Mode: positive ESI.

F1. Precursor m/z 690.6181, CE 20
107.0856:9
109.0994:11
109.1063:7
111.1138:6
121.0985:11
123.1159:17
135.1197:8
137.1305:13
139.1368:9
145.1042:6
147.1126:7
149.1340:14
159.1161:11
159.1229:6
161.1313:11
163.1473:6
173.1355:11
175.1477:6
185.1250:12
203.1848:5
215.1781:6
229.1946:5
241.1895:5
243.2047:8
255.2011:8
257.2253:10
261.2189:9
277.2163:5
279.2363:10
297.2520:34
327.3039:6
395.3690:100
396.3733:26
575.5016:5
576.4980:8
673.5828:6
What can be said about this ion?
Ion formula probably C47H80NO2+. Retention 516 s.

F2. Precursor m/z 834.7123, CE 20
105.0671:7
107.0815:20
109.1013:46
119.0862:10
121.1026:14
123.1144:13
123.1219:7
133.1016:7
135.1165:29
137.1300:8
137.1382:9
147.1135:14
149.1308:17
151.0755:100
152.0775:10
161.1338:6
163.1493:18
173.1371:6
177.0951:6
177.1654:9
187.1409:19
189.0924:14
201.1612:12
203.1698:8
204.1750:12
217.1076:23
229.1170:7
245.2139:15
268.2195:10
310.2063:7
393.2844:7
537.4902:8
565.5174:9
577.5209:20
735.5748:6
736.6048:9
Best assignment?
Small ions: 135.1165 C10H15+, 133.1016 C10H13+, 119.0862 C9H11+, 109.1013 C8H13+, 107.0815 C3H11N2O2+. Retention 517 s.

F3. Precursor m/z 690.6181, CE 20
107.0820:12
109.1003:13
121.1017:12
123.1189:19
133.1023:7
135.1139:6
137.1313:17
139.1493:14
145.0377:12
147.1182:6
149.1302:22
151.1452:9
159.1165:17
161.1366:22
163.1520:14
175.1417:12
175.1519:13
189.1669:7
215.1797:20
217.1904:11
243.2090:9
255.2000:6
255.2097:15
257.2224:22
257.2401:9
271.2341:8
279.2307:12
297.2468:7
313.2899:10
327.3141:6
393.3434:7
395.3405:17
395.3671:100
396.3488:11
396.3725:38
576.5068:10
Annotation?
Likely the lipid CE 20:4 (C47H76O2, [M+NH4]+). Retention 517 s.

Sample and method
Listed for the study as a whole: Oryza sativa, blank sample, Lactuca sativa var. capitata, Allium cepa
Instrument: Waters Xevo G2 Q-Tof
Sample metadata: cultivar: Shimasanngo; tissue: leaf, stem; organism: Momordica charantia var. pavel; growth med: soil (promix and vermiculite)
Title: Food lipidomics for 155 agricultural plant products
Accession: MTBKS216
